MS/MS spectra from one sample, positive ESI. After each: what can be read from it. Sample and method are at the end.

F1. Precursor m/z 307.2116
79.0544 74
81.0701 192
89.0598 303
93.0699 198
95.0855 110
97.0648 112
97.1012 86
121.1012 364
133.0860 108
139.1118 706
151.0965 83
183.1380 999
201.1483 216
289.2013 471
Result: Likely formula C15H30O6 ([M+H]+, ion C15H31O6+). tR 6.5 min.
Assigned peaks: 289.2013 = C15H29O5+ (H2O lost) | 201.1483 = C11H21O3+ (C4H10O3 lost) | 151.0965 = C6H15O4+ (C9H16O2 lost) | 139.1118 = C9H15O+ (C6H16O5 lost) | 133.0860 = C6H13O3+ (C9H18O3 lost) | 121.1012 = C9H13+ (C6H18O6 lost) | 97.1012 = C7H13+ | 97.0648 = C6H9O+ | 95.0855 = C7H11+ | 93.0699 = C7H9+ | 89.0598 = C4H9O2+ | 81.0701 = C6H9+ | 79.0544 = C6H7+

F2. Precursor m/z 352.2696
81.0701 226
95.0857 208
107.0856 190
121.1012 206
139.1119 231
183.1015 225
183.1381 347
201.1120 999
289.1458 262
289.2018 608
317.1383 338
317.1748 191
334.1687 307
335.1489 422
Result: Composition C17H38NO6+; not identified further. A better scan would help confirm this. tR 6.5 min.

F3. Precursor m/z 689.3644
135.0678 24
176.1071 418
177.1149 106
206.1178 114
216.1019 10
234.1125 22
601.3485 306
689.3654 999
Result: Formula candidates: C36H53N2O11+ 0.32. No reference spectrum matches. tR 6.5 min.

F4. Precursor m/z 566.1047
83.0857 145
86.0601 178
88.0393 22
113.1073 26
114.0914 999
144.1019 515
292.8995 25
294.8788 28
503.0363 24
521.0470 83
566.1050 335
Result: Small ions: 144.1019 C7H14NO2+, 114.0914 C6H12NO+, 86.0601 C4H8NO+, 83.0857 C6H11+. Formula: undetermined. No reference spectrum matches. tR 6.5 min.

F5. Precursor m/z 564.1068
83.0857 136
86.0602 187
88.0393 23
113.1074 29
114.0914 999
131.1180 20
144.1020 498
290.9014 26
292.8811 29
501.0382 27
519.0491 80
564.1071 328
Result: Small ions: 144.1020 C7H14NO2+, 114.0914 C6H12NO+, 86.0602 C4H8NO+, 83.0857 C6H11+. Formula candidates: C16H27N3O17P+ 0.10. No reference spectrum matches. tR 6.5 min.

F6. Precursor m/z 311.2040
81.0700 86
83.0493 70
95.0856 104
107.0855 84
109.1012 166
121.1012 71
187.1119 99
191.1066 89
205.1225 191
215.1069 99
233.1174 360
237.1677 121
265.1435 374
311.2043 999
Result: Small ions: 121.1012 C9H13+, 109.1012 C8H13+, 107.0855 C8H11+, 95.0856 C7H11+, 83.0493 C5H7O+, 81.0700 C6H9+. Formula: undetermined. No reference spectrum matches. tR 6.5 min.

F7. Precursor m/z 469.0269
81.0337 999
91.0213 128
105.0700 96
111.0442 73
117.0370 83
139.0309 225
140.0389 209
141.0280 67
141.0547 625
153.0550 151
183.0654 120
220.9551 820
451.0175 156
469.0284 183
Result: Mass differences fit H2O to 451.0175. Small ions: 153.0550 C8H9O3+, 141.0547 C7H9O3+, 111.0442 C6H7O2+, 105.0700 C8H9+, 81.0337 C5H5O+. Formula candidates: C19H19O8P2S+ 0.16. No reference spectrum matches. tR 6.6 min.

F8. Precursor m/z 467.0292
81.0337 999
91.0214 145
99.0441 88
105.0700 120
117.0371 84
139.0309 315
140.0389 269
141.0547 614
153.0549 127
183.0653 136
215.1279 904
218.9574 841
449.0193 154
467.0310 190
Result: Mass differences fit H2O to 449.0193. Small ions: 153.0549 C8H9O3+, 141.0547 C7H9O3+, 105.0700 C8H9+, 99.0441 C5H7O2+, 81.0337 C5H5O+. Formula: undetermined. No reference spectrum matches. tR 6.6 min.

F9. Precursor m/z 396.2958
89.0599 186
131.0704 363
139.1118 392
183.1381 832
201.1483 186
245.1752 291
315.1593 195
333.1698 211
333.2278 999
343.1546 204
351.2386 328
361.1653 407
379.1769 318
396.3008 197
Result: Likely formula C19H38O7 ([M+NH4]+, ion C19H42NO7+). tR 6.6 min.
Assigned peaks: 351.2386 = C17H35O7+ (C2H7N lost) | 333.2278 = C17H33O6+ (C2H9NO lost) | 201.1483 = C11H21O3+ (C8H21NO4 lost) | 183.1381 = C11H19O2+ | 139.1118 = C9H15O+ | 131.0704 = C6H11O3+ | 89.0599 = C4H9O2+

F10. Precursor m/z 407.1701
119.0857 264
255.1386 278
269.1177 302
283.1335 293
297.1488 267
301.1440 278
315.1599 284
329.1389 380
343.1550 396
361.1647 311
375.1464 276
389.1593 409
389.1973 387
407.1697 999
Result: Likely formula C21H26O8 ([M+H]+, ion C21H27O8+). tR 6.7 min.
Assigned peaks: 407.1697 = C21H27O8+ (precursor) | 389.1593 = C21H25O7+ (H2O lost) | 361.1647 = C20H25O6+ (CH2O2 lost) | 343.1550 = C20H23O5+ (CH2O2 + H2O lost) | 329.1389 = C19H21O5+ (C2H6O3 lost) | 315.1599 = C19H23O4+ (C2H4O4 lost) | 301.1440 = C18H21O4+ (C3H6O4 lost) | 297.1488 = C19H21O3+ (C2H6O5 lost) | 283.1335 = C18H19O3+ (C3H8O5 lost) | 269.1177 = C17H17O3+ (C4H10O5 lost) | 255.1386 = C17H19O2+ (C4H8O6 lost) | 119.0857 = C9H11+

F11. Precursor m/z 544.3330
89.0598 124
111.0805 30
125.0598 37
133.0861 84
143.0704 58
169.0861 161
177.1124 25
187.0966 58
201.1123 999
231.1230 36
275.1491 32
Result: [M+NH4]+ of C24H46O12; a weak lead is COCCOCCOCCOCCOCCOC(=O)CCCCC(=O)OCCOCCOCCOC or something close to it. tR 6.7 min.
Assigned peaks: 201.1123 = C10H17O4+ | 187.0966 = C9H15O4+ | 169.0861 = C9H13O3+ | 143.0704 = C7H11O3+ | 133.0861 = C6H13O3+ | 89.0598 = C4H9O2+

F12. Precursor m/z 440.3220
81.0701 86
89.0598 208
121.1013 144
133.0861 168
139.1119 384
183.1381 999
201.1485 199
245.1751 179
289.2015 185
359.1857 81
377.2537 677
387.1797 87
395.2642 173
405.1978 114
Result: Likely formula C21H42O8 ([M+NH4]+, ion C21H46NO8+). tR 6.7 min.
Assigned peaks: 395.2642 = C19H39O8+ (C2H7N lost) | 377.2537 = C19H37O7+ (C2H9NO lost) | 201.1485 = C11H21O3+ | 183.1381 = C11H19O2+ | 139.1119 = C9H15O+ | 133.0861 = C6H13O3+ | 121.1013 = C9H13+ | 89.0598 = C4H9O2+ | 81.0701 = C6H9+

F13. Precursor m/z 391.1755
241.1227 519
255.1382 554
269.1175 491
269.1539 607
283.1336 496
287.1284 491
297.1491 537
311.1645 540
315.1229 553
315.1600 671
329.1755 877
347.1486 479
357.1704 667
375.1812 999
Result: Ion formula probably C21H27O7+. tR 6.8 min.
Assigned peaks: 347.1486 = C19H23O6+ (C2H4O lost) | 329.1755 = C20H25O4+ (CH2O3 lost) | 315.1600 = C19H23O4+ (C2H4O3 lost) | 315.1229 = C18H19O5+ (C3H8O2 lost) | 311.1645 = C20H23O3+ (CH4O4 lost) | 297.1491 = C19H21O3+ (C2H6O4 lost) | 287.1284 = C17H19O4+ (C4H8O3 lost) | 283.1336 = C18H19O3+ (C3H8O4 lost) | 269.1539 = C18H21O2+ (C3H6O5 lost) | 269.1175 = C17H17O3+ (C4H10O4 lost) | 255.1382 = C17H19O2+ (C4H8O5 lost) | 241.1227 = C16H17O2+ (C5H10O5 lost)

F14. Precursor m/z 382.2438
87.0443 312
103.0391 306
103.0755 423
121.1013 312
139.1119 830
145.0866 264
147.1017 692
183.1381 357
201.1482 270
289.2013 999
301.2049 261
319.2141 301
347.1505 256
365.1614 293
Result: Likely formula C17H32O8 ([M+NH4]+, ion C17H36NO8+). tR 6.8 min.
Assigned peaks: 289.2013 = C15H29O5+ (C2H7NO3 lost) | 201.1482 = C11H21O3+ (C6H15NO5 lost) | 183.1381 = C11H19O2+ (C6H17NO6 lost) | 147.1017 = C7H15O3+ | 145.0866 = C7H13O3+ | 139.1119 = C9H15O+ | 121.1013 = C9H13+ | 103.0755 = C5H11O2+ | 103.0391 = C4H7O3+ | 87.0443 = C4H7O2+

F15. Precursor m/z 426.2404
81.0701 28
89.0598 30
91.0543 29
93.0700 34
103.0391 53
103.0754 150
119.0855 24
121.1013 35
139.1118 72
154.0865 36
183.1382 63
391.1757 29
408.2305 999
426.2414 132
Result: [M+H]+ of C23H36ClNO4; a weak lead is CC(=CCC1CCCC2(CCCC2C(C)C=CC(O)C=C(Cl)CCO)N1)C(=O)O or something close to it. tR 6.9 min.
Assigned peaks: 426.2414 = C23H37ClNO4+ (precursor) | 408.2305 = C23H35ClNO3+ (H2O lost) | 183.1382 = C11H19O2+ | 139.1118 = C9H15O+ | 103.0754 = C5H11O2+ | 103.0391 = C4H7O3+
Chance of each structure for C23H36ClNO4 [M+H]+: CC(=CCC1CCCC2(CCCC2C(C)C=CC(O)C=C(Cl)CCO)N1)C(=O)O, p=33% | none of these, p=67%

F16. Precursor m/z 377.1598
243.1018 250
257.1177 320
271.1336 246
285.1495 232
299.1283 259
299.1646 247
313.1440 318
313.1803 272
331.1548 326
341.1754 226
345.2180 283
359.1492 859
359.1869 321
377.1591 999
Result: Likely formula C20H24O7 ([M+H]+, ion C20H25O7+). tR 6.9 min.
Assigned peaks: 377.1591 = C20H25O7+ (precursor) | 359.1492 = C20H23O6+ (H2O lost) | 331.1548 = C19H23O5+ (CH2O2 lost) | 313.1440 = C19H21O4+ (CH2O2 + H2O lost) | 299.1646 = C19H23O3+ (CH2O4 lost) | 299.1283 = C18H19O4+ (C2H6O3 lost) | 285.1495 = C18H21O3+ (C2H4O4 lost) | 271.1336 = C17H19O3+ (C3H6O4 lost) | 257.1177 = C16H17O3+ (C4H8O4 lost) | 243.1018 = C15H15O3+ (C5H10O4 lost)

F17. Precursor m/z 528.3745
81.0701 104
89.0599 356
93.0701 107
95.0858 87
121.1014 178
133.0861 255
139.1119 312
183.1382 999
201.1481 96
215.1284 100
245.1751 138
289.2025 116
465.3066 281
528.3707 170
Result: Likely formula C25H50O10 ([M+NH4]+, ion C25H54NO10+). tR 6.9 min.
Assigned peaks: 528.3707 = C25H54NO10+ (precursor) | 465.3066 = C23H45O9+ (C2H9NO lost) | 245.1751 = C13H25O4+ | 215.1284 = C11H19O4+ | 201.1481 = C11H21O3+ | 183.1382 = C11H19O2+ | 139.1119 = C9H15O+ | 133.0861 = C6H13O3+ | 121.1014 = C9H13+ | 95.0858 = C7H11+ | 93.0701 = C7H9+ | 89.0599 = C4H9O2+ | 81.0701 = C6H9+

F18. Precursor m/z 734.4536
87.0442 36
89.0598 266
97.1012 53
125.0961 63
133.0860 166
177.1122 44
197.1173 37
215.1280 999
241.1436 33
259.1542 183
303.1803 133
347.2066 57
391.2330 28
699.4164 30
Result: Likely formula C33H64O16 ([M+NH4]+, ion C33H68NO16+). tR 7.0 min.
Assigned peaks: 347.2066 = C17H31O7+ | 303.1803 = C15H27O6+ | 259.1542 = C13H23O5+ | 215.1280 = C11H19O4+ | 177.1122 = C8H17O4+ | 133.0860 = C6H13O3+ | 125.0961 = C8H13O+ | 97.1012 = C7H13+ | 89.0598 = C4H9O2+

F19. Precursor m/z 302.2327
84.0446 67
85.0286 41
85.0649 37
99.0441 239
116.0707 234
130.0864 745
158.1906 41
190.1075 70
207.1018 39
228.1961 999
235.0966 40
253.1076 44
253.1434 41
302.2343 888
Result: Likely formula C16H31NO4 ([M+H]+, ion C16H32NO4+). tR 7.0 min.
Assigned peaks: 302.2343 = C16H32NO4+ (precursor) | 228.1961 = C13H26NO2+ (C3H6O2 lost) | 190.1075 = C8H16NO4+ (C8H16 lost) | 158.1906 = C10H24N+ (C6H8O4 lost) | 130.0864 = C6H12NO2+ (C10H20O2 lost) | 116.0707 = C5H10NO2+ (C11H22O2 lost) | 99.0441 = C5H7O2+ | 85.0286 = C4H5O2+ | 84.0446 = C4H6NO+

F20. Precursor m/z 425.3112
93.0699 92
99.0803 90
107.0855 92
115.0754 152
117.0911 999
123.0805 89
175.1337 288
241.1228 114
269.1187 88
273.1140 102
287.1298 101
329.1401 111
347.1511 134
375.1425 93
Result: Tentatively PPG (7), CC(O)COC(C)COC(C)COC(C)COC(C)COC(C)COC(C)CO (C21H44O8, [M+H]+). Class: Organooxygen compounds. tR 7.1 min.
Assigned peaks: 175.1337 = C9H19O3+ | 123.0805 = C8H11O+ | 117.0911 = C6H13O2+ | 115.0754 = C6H11O2+ | 107.0855 = C8H11+ | 99.0803 = C6H11O+ | 93.0699 = C7H9+
Chance of each structure for C21H44O8 [M+H]+: PPG (7), CC(O)COC(C)COC(C)COC(C)COC(C)COC(C)COC(C)CO, p=63% | CC(O)COCC(C)OCC(C)OCC(C)OCC(C)OCC(C)OCC(C)O, p=8% | none of these, p=29%

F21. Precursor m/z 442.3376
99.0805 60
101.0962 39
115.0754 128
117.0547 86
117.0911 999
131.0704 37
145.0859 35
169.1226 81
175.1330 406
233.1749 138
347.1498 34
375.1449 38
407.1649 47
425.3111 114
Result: Tentatively PPG (7), CC(O)COC(C)COC(C)COC(C)COC(C)COC(C)COC(C)CO (C21H44O8, [M+NH4]+). tR 7.1 min.
Assigned peaks: 425.3111 = C21H45O8+ (NH3 lost) | 233.1749 = C12H25O4+ | 175.1330 = C9H19O3+ | 169.1226 = C10H17O2+ | 117.0911 = C6H13O2+ | 117.0547 = C5H9O3+ | 115.0754 = C6H11O2+ | 99.0805 = C6H11O+
Chance of each structure for C21H44O8 [M+NH4]+: PPG (7), CC(O)COC(C)COC(C)COC(C)COC(C)COC(C)COC(C)CO, p=64% | CC(O)COCC(C)OCC(C)OCC(C)OCC(C)OCC(C)OCC(C)O, p=4% | none of these, p=32%

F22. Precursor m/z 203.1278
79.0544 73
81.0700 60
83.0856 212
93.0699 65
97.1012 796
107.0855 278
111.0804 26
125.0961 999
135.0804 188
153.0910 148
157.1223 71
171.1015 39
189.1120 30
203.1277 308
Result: [M+H]+ of C10H18O4; a weak lead is COC(=O)CCCCCCCC(=O)O or something close to it. tR 7.1 min.
Assigned peaks: 203.1277 = C10H19O4+ (precursor) | 157.1223 = C9H17O2+ (CH2O2 lost) | 153.0910 = C9H13O2+ (CH6O2 lost) | 135.0804 = C9H11O+ (CH8O3 lost) | 125.0961 = C8H13O+ (C2H6O3 lost) | 107.0855 = C8H11+ (C2H8O4 lost) | 97.1012 = C7H13+ (C3H6O4 lost) | 93.0699 = C7H9+ (C3H10O4 lost) | 83.0856 = C6H11+ (C4H8O4 lost) | 81.0700 = C6H9+ (C4H10O4 lost) | 79.0544 = C6H7+ (C4H12O4 lost)
Chance of each structure for C10H18O4 [M+H]+: COC(=O)CCCCCCCC(=O)O, p=39% | Sebacic acid, O=C(O)CCCCCCCCC(=O)O, p=9% | none of these, p=52%

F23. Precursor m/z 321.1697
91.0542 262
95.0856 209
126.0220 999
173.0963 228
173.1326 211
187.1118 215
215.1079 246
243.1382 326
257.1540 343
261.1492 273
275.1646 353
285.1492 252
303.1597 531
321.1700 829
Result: Likely formula C18H24O5 ([M+H]+, ion C18H25O5+). tR 7.1 min.
Assigned peaks: 321.1700 = C18H25O5+ (precursor) | 303.1597 = C18H23O4+ (H2O lost) | 285.1492 = C18H21O3+ (2 H2O lost) | 275.1646 = C17H23O3+ (CH2O2 lost) | 261.1492 = C16H21O3+ (C2H4O2 lost) | 257.1540 = C17H21O2+ (CH2O2 + H2O lost) | 243.1382 = C16H19O2+ (C2H6O3 lost) | 187.1118 = C13H15O+ (C5H10O4 lost) | 173.1326 = C13H17+ (C5H8O5 lost) | 173.0963 = C12H13O+ (C6H12O4 lost) | 95.0856 = C7H11+ | 91.0542 = C7H7+

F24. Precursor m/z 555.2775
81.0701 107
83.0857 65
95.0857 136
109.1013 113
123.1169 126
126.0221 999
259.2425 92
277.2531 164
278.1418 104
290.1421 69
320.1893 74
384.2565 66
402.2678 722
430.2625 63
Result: Likely formula C24H46N2O8S2 ([M+H]+, ion C24H47N2O8S2+). tR 7.2 min.
Assigned peaks: 430.2625 = C22H40NO5S+ (C2H7NO3S lost) | 402.2678 = C21H40NO4S+ (C3H7NO4S lost) | 384.2565 = C21H38NO3S+ (C3H9NO5S lost) | 320.1893 = C15H30NO4S+ | 290.1421 = C13H24NO4S+ | 278.1418 = C12H24NO4S+ | 277.2531 = C19H33O+ | 259.2425 = C19H31+ | 126.0221 = C2H8NO3S+ | 123.1169 = C9H15+ | 109.1013 = C8H13+ | 95.0857 = C7H11+ | 83.0857 = C6H11+ | 81.0701 = C6H9+

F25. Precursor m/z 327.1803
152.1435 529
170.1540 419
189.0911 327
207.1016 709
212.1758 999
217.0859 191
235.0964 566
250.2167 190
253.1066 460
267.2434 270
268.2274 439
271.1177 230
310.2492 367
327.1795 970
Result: Likely formula C17H26O6 ([M+H]+, ion C17H27O6+). tR 7.2 min.

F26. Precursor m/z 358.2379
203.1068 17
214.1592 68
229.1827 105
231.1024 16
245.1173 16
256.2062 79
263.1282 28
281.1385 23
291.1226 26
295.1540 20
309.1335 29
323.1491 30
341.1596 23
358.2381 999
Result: Ion formula probably C22H32NO3+. tR 7.2 min.
Assigned peaks: 358.2381 = C22H32NO3+ (precursor) | 256.2062 = C18H26N+ (C4H6O3 lost) | 245.1173 = C15H17O3+ (C7H15N lost) | 231.1024 = C14H15O3+ (C8H17N lost) | 229.1827 = C16H23N+• | 214.1592 = C15H20N+ (C7H12O3 lost) | 203.1068 = C13H15O2+ (C9H17NO lost)

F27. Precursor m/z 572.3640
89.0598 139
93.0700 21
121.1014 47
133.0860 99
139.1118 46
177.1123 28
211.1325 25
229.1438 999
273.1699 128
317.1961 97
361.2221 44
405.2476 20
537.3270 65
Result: Tentatively O=C(CCCCCCCCC(=O)OCCOCCOCCOCCO)OCCOCCOCCOCCO (C26H50O12, [M+NH4]+). tR 7.3 min.
Assigned peaks: 537.3270 = C26H49O11+ (H2O + NH3 lost) | 273.1699 = C14H25O5+ | 229.1438 = C12H21O4+ | 139.1118 = C9H15O+ | 133.0860 = C6H13O3+ | 121.1014 = C9H13+ | 89.0598 = C4H9O2+
Chance of each structure for C26H50O12 [M+NH4]+: O=C(CCCCCCCCC(=O)OCCOCCOCCOCCO)OCCOCCOCCOCCO, p=67% | none of these, p=33%

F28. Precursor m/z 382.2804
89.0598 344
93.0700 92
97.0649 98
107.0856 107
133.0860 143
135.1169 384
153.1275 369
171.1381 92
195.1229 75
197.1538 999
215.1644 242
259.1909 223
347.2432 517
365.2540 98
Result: [M+NH4]+ of C18H36O7; a weak lead is O=C(CCCCCCCCCO)OCCOCCOCCOCCO or something close to it. tR 7.3 min.
Assigned peaks: 365.2540 = C18H37O7+ (NH3 lost) | 347.2432 = C18H35O6+ (H2O + NH3 lost) | 197.1538 = C12H21O2+ (C6H19NO5 lost) | 195.1229 = C8H19O5+ (C10H21NO2 lost) | 171.1381 = C10H19O2+ | 153.1275 = C10H17O+ | 135.1169 = C10H15+ | 133.0860 = C6H13O3+ | 107.0856 = C8H11+ | 97.0649 = C6H9O+ | 93.0700 = C7H9+ | 89.0598 = C4H9O2+
Chance of each structure for C18H36O7 [M+NH4]+: O=C(CCCCCCCCCO)OCCOCCOCCOCCO, p=37% | none of these, p=63%

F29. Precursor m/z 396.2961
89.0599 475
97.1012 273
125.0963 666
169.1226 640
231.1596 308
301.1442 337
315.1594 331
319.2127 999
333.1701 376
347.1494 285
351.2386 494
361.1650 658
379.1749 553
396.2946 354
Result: Likely formula C19H38O7 ([M+NH4]+, ion C19H42NO7+). A better scan would help confirm this. tR 7.4 min.
Assigned peaks: 396.2946 = C19H42NO7+ (precursor) | 351.2386 = C17H35O7+ (C2H7N lost) | 319.2127 = C16H31O6+ (C3H11NO lost) | 169.1226 = C10H17O2+ | 125.0963 = C8H13O+ | 97.1012 = C7H13+ | 89.0599 = C4H9O2+

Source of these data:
Source given for the study: environmental samples
Acquired on: Q Exactive
Study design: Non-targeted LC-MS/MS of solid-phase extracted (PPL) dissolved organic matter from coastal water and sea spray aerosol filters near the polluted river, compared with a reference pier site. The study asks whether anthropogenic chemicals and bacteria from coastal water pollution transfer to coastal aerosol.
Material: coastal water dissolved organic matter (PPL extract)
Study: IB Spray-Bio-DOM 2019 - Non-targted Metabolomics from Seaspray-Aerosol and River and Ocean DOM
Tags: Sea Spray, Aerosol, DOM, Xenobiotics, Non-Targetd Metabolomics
